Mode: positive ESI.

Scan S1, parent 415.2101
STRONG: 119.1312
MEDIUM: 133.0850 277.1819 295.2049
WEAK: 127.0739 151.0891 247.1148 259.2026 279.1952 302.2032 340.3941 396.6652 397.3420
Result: Tentative composition C24H31O6+. This scan alone may not settle the call. Much of the strong signal is not assigned to this ion. It comes off at 685 s.

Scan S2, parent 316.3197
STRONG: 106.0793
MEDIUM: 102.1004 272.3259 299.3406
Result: Tentative composition C19H42NO2+. This scan alone may not settle the call. It comes off at 684 s.

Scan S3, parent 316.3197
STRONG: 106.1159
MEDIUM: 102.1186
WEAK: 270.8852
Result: Tentative composition C19H42NO2+. This scan alone may not settle the call. Much of the strong signal is not assigned to this ion. It comes off at 686 s.

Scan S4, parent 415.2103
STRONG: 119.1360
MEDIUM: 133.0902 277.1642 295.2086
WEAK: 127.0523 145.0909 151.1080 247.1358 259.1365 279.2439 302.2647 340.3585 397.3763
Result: Tentative composition C24H31O6+. This scan alone may not settle the call. Much of the strong signal is not assigned to this ion. It comes off at 684 s.

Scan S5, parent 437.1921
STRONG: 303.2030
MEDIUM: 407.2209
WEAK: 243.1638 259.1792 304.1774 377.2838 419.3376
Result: Tentative composition C24H30NaO6+. Another ion of the same compound would help confirm this. Much of the strong signal is not assigned to this ion. It comes off at 685 s.

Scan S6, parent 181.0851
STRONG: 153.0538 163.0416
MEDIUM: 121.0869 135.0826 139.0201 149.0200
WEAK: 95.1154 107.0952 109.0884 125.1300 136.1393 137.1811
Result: Precursor loses C2H4 to 153.0538. Tentative composition C10H13O3+. This scan alone may not settle the call. Much of the strong signal is not assigned to this ion. It comes off at 685 s.

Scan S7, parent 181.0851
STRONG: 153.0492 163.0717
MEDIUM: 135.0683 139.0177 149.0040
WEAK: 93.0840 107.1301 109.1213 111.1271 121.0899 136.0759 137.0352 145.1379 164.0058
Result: Tentative composition C10H13O3+. This scan alone may not settle the call. Much of the strong signal is not assigned to this ion. It comes off at 685 s.

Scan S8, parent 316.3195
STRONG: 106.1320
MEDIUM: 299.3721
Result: Tentative composition C19H42NO2+. This scan alone may not settle the call. Much of the strong signal is not assigned to this ion. It comes off at 685 s.

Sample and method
Mass spectrometer: LTQ Orbitrap Velos (Thermo Scientific)
Run type: pooled QC
Study: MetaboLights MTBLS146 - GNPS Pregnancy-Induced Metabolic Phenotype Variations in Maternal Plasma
